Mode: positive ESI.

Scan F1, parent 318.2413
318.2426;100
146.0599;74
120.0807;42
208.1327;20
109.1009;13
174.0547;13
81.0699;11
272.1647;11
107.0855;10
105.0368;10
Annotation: Tentative composition C20H32NO2+. A better scan would help confirm this. Elutes at 4.1 min.
Peaks: m/z 81.0699 C6H9+; m/z 107.0855 C8H11+; m/z 109.1009 C8H13+; m/z 208.1327 C12H18NO2+; m/z 318.2426 precursor

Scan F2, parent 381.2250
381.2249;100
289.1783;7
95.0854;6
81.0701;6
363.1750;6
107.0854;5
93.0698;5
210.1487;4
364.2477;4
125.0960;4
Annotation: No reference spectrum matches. No formula scored well. Low-mass fragments fit 125.0960 C8H13O+, 107.0854 C8H11+, 95.0854 C7H11+, 93.0698 C7H9+, 81.0701 C6H9+. Elutes at 4.1 min.

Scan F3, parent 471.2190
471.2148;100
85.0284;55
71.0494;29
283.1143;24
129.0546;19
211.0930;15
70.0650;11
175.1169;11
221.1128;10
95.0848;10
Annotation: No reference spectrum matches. No formula scored well. Low-mass fragments fit 129.0546 C6H9O3+, 85.0284 C4H5O2+, 71.0494 C4H7O+, 70.0650 C4H8N+. Elutes at 4.1 min.

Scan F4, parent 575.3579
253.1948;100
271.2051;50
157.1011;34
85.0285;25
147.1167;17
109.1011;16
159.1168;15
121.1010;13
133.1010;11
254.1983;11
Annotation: [M+H]+ of C33H50O8; a weak lead is C=C1CCC2(OC1)OC1CC3C4CC=C5CC(OC6OC(CO)C(O)C(O)C6O)CCC5(C)C4CCC3(C)C1C2C or something close to it. Elutes at 4.1 min.
Peaks: m/z 85.0285 C4H5O2+; m/z 109.1011 C8H13+; m/z 121.1010 C9H13+; m/z 133.1010 C10H13+; m/z 147.1167 C11H15+; m/z 157.1011 C12H13+; m/z 159.1168 C12H15+; m/z 253.1948 C19H25+; m/z 271.2051 C19H27O+
Candidates for C33H50O8 [M+H]+, with the chance of each: C=C1CCC2(OC1)OC1CC3C4CC=C5CC(OC6OC(CO)C(O)C(O)C6O)CCC5(C)C4CCC3(C)C1C2C, p=0.19; none of these, p=0.81

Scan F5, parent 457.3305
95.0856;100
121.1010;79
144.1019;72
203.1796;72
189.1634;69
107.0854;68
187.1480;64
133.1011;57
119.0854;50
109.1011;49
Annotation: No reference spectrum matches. No formula scored well. Low-mass fragments fit 144.1019 C7H14NO2+, 133.1011 C10H13+, 121.1010 C9H13+, 119.0854 C9H11+, 109.1011 C8H13+, 107.0854 C8H11+, 95.0856 C7H11+. Elutes at 4.1 min.

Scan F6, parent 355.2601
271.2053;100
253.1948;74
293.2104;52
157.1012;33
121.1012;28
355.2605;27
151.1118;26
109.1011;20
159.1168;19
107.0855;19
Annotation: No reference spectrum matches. No formula scored well. Low-mass fragments fit 159.1168 C12H15+, 151.1118 C10H15O+, 121.1012 C9H13+, 109.1011 C8H13+, 107.0855 C8H11+. Elutes at 4.1 min.

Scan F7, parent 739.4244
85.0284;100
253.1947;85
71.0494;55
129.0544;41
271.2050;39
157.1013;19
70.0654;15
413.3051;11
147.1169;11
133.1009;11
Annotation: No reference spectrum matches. No formula scored well. Low-mass fragments fit 157.1013 C12H13+, 147.1169 C11H15+, 133.1009 C10H13+, 129.0544 C6H9O3+, 85.0284 C4H5O2+, 71.0494 C4H7O+, 70.0654 C4H8N+. Elutes at 4.1 min.

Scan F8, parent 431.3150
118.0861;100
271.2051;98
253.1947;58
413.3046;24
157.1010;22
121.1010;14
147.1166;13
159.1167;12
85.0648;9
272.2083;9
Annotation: C27H43O4+; most likely C27H42O4 as [M+H]+. No structure assigned. Elutes at 4.1 min.
Peaks: m/z 85.0648 C5H9O+; m/z 121.1010 C9H13+; m/z 147.1166 C11H15+; m/z 157.1010 C12H13+; m/z 159.1167 C12H15+; m/z 253.1947 C19H25+; m/z 271.2051 C19H27O+; m/z 413.3046 C27H41O3+

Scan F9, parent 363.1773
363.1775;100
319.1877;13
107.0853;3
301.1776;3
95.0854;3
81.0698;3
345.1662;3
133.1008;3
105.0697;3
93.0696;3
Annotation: Tentative composition C18H28NaO6+. Elutes at 4.1 min.
Peaks: m/z 81.0698 C6H9+; m/z 93.0696 C7H9+; m/z 95.0854 C7H11+; m/z 105.0697 C8H9+; m/z 107.0853 C8H11+; m/z 133.1008 C10H13+; m/z 301.1776 C17H26NaO3+; m/z 319.1877 C17H28NaO4+; m/z 345.1662 C18H26NaO5+; m/z 363.1775 precursor

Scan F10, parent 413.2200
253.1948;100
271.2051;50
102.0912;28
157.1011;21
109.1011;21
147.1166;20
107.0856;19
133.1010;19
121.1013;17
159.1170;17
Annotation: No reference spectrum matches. No formula scored well. Low-mass fragments fit 159.1170 C12H15+, 157.1011 C12H13+, 147.1166 C11H15+, 133.1010 C10H13+, 121.1013 C9H13+, 109.1011 C8H13+, 107.0856 C8H11+, 102.0912 C5H12NO+. Elutes at 4.2 min.

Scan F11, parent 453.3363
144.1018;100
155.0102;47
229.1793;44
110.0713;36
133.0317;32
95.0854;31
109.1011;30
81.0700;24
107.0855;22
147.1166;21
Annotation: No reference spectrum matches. No formula scored well. Low-mass fragments fit 147.1166 C11H15+, 144.1018 C7H14NO2+, 110.0713 C5H8N3+, 109.1011 C8H13+, 107.0855 C8H11+, 95.0854 C7H11+, 81.0700 C6H9+. Elutes at 4.2 min.

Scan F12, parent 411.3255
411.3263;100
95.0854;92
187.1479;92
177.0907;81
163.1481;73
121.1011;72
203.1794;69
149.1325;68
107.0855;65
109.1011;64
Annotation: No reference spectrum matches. No formula scored well. Low-mass fragments fit 163.1481 C12H19+, 149.1325 C11H17+, 121.1011 C9H13+, 109.1011 C8H13+, 107.0855 C8H11+, 95.0854 C7H11+. Elutes at 4.2 min.

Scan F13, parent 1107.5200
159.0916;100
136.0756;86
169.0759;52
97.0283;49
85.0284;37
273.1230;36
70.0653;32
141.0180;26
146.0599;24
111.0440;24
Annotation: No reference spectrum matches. No formula scored well. Low-mass fragments fit 159.0916 C10H11N2+, 141.0180 C6H5O4+, 136.0756 C8H10NO+, 111.0440 C6H7O2+, 97.0283 C5H5O2+, 85.0284 C4H5O2+, 70.0653 C4H8N+. Elutes at 4.2 min.

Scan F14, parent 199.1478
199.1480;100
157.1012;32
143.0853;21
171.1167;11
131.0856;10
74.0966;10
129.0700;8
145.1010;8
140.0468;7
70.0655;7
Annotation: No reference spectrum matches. No formula scored well. Mass differences fit C2H4 to 171.1167, C3H6 to 157.1012, C4H8 to 143.0853, C5H8 to 131.0856. Low-mass fragments fit 171.1167 C13H15+, 157.1012 C12H13+, 145.1010 C11H13+, 143.0853 C11H11+, 131.0856 C10H11+, 129.0700 C10H9+. Elutes at 4.3 min.

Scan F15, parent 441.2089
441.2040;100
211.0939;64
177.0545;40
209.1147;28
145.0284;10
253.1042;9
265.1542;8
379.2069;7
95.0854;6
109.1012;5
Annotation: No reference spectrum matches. No formula scored well. Low-mass fragments fit 109.1012 C8H13+, 95.0854 C7H11+. Elutes at 4.3 min.

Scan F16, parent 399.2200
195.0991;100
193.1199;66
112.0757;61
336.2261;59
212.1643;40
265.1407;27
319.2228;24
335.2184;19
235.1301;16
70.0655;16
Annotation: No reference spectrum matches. No formula scored well. Low-mass fragments fit 112.0757 C6H10NO+, 70.0655 C4H8N+. Elutes at 4.3 min.

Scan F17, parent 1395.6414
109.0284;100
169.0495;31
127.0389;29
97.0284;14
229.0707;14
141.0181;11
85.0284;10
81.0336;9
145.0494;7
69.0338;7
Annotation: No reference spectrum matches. No formula scored well. Low-mass fragments fit 169.0495 C8H9O4+, 145.0494 C6H9O4+, 141.0181 C6H5O4+, 127.0389 C6H7O3+, 109.0284 C6H5O2+, 97.0284 C5H5O2+, 85.0284 C4H5O2+, 81.0336 C5H5O+, 69.0338 C4H5O+. Elutes at 4.3 min.

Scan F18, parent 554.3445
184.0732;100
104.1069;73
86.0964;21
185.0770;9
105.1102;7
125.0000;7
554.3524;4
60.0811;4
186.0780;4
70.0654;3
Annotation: Tentatively the lipid PC 18:0;O (C26H52NO9P, [M+H]+). Elutes at 4.3 min.
Peaks: m/z 86.0964 C5H12N+; m/z 104.1069 C5H14NO+; m/z 125.0000 C2H6O4P+; m/z 184.0732 C5H15NO4P+

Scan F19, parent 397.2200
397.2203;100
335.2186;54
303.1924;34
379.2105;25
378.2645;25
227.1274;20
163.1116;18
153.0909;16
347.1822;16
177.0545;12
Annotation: C21H33O7+; most likely C21H32O7 as [M+H]+. No structure assigned. A better scan would help confirm this. Elutes at 4.3 min.
Peaks: m/z 153.0909 C9H13O2+; m/z 163.1116 C11H15O+; m/z 177.0545 C10H9O3+; m/z 227.1274 C12H19O4+; m/z 379.2105 C21H31O6+; m/z 397.2203 precursor

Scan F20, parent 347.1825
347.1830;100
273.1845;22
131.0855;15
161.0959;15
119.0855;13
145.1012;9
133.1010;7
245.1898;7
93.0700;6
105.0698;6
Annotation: C18H28NaO5+; most likely C18H28O5 as [M+Na]+. No structure assigned. Elutes at 4.4 min.
Peaks: m/z 93.0700 C7H9+; m/z 105.0698 C8H9+; m/z 119.0855 C9H11+; m/z 131.0855 C10H11+; m/z 133.1010 C10H13+; m/z 145.1012 C11H13+; m/z 161.0959 C11H13O+; m/z 245.1898 C17H25O+; m/z 273.1845 C18H25O2+; m/z 347.1830 precursor

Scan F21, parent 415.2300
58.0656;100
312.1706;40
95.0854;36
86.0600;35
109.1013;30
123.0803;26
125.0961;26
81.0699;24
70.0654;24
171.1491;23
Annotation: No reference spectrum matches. No formula scored well. Low-mass fragments fit 171.1491 C9H19N2O+, 125.0961 C8H13O+, 123.0803 C8H11O+, 109.1013 C8H13+, 95.0854 C7H11+, 86.0600 C4H8NO+, 81.0699 C6H9+, 70.0654 C4H8N+, 58.0656 C3H8N+. Elutes at 4.4 min.

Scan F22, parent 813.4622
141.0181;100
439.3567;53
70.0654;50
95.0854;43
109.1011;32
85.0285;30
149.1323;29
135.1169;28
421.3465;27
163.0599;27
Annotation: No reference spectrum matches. No formula scored well. Low-mass fragments fit 163.0599 C6H11O5+, 149.1323 C11H17+, 141.0181 C6H5O4+, 135.1169 C10H15+, 109.1011 C8H13+, 95.0854 C7H11+, 85.0285 C4H5O2+, 70.0654 C4H8N+. Elutes at 4.4 min.

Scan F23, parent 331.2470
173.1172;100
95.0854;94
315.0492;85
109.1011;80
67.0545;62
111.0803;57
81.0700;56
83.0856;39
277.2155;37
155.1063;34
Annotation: Tentative composition C18H35O5+. Elutes at 4.4 min.
Peaks: m/z 67.0545 C5H7+; m/z 81.0700 C6H9+; m/z 83.0856 C6H11+; m/z 95.0854 C7H11+; m/z 109.1011 C8H13+; m/z 111.0803 C7H11O+; m/z 155.1063 C9H15O2+; m/z 173.1172 C9H17O3+; m/z 277.2155 C18H29O2+

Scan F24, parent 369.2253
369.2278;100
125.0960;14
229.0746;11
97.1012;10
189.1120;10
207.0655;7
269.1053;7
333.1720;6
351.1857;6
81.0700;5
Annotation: Tentative composition C20H33O6+. This ion alone may not settle the call. Elutes at 4.4 min.
Peaks: m/z 81.0700 C6H9+; m/z 97.1012 C7H13+; m/z 125.0960 C8H13O+; m/z 189.1120 C9H17O4+; m/z 369.2278 precursor

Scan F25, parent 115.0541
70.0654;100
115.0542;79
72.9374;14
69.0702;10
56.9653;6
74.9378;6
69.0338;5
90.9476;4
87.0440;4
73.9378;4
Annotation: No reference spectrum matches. No formula scored well. Elutes at 4.5 min.

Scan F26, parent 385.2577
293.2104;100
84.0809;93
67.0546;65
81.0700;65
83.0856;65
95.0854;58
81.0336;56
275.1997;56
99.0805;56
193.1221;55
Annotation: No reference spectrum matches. No formula scored well. Low-mass fragments fit 99.0805 C6H11O+, 95.0854 C7H11+, 84.0809 C5H10N+, 83.0856 C6H11+, 81.0700 C6H9+, 81.0336 C5H5O+, 67.0546 C5H7+. Elutes at 4.5 min.

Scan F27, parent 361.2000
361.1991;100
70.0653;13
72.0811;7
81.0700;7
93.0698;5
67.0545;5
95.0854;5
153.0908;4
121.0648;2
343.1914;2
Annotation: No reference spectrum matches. No formula scored well. Low-mass fragments fit 121.0648 C8H9O+, 95.0854 C7H11+, 93.0698 C7H9+, 81.0700 C6H9+, 72.0811 C4H10N+, 70.0653 C4H8N+, 67.0545 C5H7+. Elutes at 4.5 min.

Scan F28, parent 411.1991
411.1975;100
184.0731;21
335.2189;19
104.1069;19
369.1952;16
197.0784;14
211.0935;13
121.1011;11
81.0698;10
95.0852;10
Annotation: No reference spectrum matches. No formula scored well. Low-mass fragments fit 121.1011 C9H13+, 104.1069 C5H14NO+, 95.0852 C7H11+, 81.0698 C6H9+. Elutes at 4.5 min.

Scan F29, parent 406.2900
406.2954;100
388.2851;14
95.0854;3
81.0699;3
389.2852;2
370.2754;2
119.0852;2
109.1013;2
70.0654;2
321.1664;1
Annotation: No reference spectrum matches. No formula scored well. Low-mass fragments fit 119.0852 C9H11+, 109.1013 C8H13+, 95.0854 C7H11+, 81.0699 C6H9+, 70.0654 C4H8N+. Elutes at 4.5 min.

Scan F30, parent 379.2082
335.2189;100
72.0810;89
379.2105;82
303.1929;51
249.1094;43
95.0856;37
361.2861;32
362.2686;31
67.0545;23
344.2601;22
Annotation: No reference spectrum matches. No formula scored well. Mass differences fit CO2 to 335.2189. Low-mass fragments fit 95.0856 C7H11+, 72.0810 C4H10N+, 67.0545 C5H7+. Elutes at 4.5 min.

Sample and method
Source given for the study: C57BL/6N
Acquired on: Q Exactive
Sample: method: C18 reverse phase, positive mode, Q Exactive; time: necropsy; extract: methanol-water (1:1); material: control food; latitude and longitude as deposited: 42.06 N, 87.67 W
Study: ONR Primary - Stool
Repository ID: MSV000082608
